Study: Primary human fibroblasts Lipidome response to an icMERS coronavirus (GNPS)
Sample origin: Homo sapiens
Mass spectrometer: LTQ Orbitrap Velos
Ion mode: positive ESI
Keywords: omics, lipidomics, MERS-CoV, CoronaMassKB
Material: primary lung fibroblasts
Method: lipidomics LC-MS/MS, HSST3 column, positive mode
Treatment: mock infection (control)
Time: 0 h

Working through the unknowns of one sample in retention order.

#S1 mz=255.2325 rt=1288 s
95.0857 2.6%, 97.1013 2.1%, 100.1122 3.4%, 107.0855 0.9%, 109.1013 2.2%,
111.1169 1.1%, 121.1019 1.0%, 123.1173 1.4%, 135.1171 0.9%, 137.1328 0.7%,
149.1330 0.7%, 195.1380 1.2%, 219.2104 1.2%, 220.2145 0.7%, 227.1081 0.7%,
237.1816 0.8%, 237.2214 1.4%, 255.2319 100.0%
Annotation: Composition C16H31O2+; not identified further.
Fragment ions: m/z 95.0857 C7H11+; m/z 97.1013 C7H13+; m/z 107.0855 C8H11+; m/z 109.1013 C8H13+; m/z 111.1169 C8H15+; m/z 121.1019 C9H13+; m/z 123.1173 C9H15+; m/z 135.1171 C10H15+; m/z 137.1328 C10H17+; m/z 219.2104 C16H27+; m/z 237.2214 C16H29O+; m/z 255.2319 C16H31O2+ precursor

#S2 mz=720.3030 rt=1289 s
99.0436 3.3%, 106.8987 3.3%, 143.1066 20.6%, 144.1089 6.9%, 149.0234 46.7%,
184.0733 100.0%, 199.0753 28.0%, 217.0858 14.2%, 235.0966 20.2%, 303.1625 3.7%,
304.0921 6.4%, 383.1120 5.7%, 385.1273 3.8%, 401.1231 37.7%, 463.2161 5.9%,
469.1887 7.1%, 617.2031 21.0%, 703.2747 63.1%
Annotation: Neutral losses: NH3 to 703.2747. Candidate ion formulas, none certain: C39H46NO12+ (score 0.39, explains 90%).

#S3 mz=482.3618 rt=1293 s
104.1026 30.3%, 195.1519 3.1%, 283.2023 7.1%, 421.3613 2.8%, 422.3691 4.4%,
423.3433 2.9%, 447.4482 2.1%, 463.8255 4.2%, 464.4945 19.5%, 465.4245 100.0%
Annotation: Composition C24H53NO6P+; not identified further. A better scan would help confirm this. Some main peaks are unassigned, so the spectrum may be mixed.

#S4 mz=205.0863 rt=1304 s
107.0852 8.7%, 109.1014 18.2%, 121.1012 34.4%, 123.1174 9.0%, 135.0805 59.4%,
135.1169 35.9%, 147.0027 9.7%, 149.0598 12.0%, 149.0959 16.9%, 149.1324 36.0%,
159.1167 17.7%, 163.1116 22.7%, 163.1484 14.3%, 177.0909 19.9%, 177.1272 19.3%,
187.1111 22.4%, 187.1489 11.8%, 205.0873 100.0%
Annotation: Composition C12H13O3+; not identified further.

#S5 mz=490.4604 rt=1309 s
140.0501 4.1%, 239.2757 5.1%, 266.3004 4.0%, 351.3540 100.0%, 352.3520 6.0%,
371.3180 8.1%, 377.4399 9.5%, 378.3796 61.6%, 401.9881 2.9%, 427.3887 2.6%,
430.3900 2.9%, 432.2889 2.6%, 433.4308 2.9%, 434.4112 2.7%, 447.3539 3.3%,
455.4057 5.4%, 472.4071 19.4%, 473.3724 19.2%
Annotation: Tentative composition C28H56N7+. A better scan would help confirm this. Some main peaks are unassigned, so the spectrum may be mixed.

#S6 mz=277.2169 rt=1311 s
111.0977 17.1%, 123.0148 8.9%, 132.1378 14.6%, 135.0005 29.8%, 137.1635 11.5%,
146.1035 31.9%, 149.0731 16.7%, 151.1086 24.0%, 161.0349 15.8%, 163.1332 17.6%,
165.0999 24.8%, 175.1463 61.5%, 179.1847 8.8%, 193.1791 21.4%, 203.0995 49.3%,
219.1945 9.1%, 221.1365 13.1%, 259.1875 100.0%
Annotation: Composition C18H29O2+; not identified further. A better scan would help confirm this. Some main peaks are unassigned, so the spectrum may be mixed.

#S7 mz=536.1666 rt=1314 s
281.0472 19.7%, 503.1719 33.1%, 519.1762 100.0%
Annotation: Likely siloxane background ion. A better scan would help confirm this.

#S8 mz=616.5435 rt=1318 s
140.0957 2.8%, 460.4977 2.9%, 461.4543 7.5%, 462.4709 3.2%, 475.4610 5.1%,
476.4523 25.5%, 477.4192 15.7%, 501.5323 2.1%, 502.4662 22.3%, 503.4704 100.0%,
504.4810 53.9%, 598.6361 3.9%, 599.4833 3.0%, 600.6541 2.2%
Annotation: Likely inorganic or metal-containing ion. A better scan would help confirm this.

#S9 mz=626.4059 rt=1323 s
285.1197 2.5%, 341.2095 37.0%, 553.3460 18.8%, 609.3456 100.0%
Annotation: Composition C37H56NO7+; not identified further. A better scan would help confirm this. Some main peaks are unassigned, so the spectrum may be mixed.

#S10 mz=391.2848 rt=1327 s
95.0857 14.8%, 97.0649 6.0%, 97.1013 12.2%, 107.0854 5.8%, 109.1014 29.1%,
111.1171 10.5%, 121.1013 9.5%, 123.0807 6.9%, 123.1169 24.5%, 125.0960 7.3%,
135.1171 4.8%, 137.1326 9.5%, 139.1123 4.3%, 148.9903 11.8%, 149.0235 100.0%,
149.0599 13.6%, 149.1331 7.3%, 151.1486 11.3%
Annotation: Tentative composition C24H39O4+. Class: Benzene and substituted derivatives.
Fragment ions: m/z 95.0857 C7H11+; m/z 97.0649 C6H9O+; m/z 97.1013 C7H13+; m/z 107.0854 C8H11+; m/z 109.1014 C8H13+; m/z 111.1171 C8H15+; m/z 121.1013 C9H13+; m/z 123.0807 C8H11O+; m/z 123.1169 C9H15+; m/z 125.0960 C8H13O+; m/z 135.1171 C10H15+; m/z 137.1326 C10H17+; m/z 139.1123 C9H15O+; m/z 149.0235 C8H5O3+; m/z 149.0599 C9H9O2+; m/z 149.1331 C11H17+; m/z 151.1486 C11H19+

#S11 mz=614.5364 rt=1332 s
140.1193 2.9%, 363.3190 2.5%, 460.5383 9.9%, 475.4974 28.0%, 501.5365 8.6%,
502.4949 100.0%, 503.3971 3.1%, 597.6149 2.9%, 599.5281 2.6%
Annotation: Tentative composition C36H72NO6+. A better scan would help confirm this.
Fragment ions: m/z 502.4949 C34H64NO+

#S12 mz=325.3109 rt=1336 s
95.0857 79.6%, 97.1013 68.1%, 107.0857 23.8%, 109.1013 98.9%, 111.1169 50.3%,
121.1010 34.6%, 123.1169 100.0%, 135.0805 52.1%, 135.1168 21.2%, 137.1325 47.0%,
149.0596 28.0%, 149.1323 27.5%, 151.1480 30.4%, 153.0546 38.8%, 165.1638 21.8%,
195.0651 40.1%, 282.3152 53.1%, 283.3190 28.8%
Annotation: Ion C21H41O2+, likely [M+H]+ of C21H40O2; structure open.
Fragment ions: m/z 95.0857 C7H11+; m/z 97.1013 C7H13+; m/z 107.0857 C8H11+; m/z 109.1013 C8H13+; m/z 111.1169 C8H15+; m/z 121.1010 C9H13+; m/z 123.1169 C9H15+; m/z 135.1168 C10H15+; m/z 137.1325 C10H17+; m/z 149.1323 C11H17+; m/z 151.1480 C11H19+; m/z 165.1638 C12H21+

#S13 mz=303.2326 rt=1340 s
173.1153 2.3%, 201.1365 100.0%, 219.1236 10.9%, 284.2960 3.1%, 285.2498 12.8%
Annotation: Tentative composition C20H31O2+. A better scan would help confirm this. Some main peaks are unassigned, so the spectrum may be mixed.

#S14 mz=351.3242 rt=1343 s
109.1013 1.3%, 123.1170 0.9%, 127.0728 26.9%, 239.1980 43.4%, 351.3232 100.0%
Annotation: Ion C19H39N6+, likely [M+H]+ of C19H38N6; structure open.
Fragment ions: m/z 239.1980 C11H23N6+; m/z 351.3232 C19H39N6+ precursor
Candidates for C19H38N6 [M+H]+, with the chance of each: CC(C)(C)CC(C)(C)Nc1nc(N)nc(NC(C)(C)CC(C)(C)C)n1 (in silico) 0.18; something else 0.82

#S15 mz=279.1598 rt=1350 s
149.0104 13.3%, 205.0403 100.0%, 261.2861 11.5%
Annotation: Composition C16H23O4+; not identified further. A better scan would help confirm this. Some main peaks are unassigned, so the spectrum may be mixed.
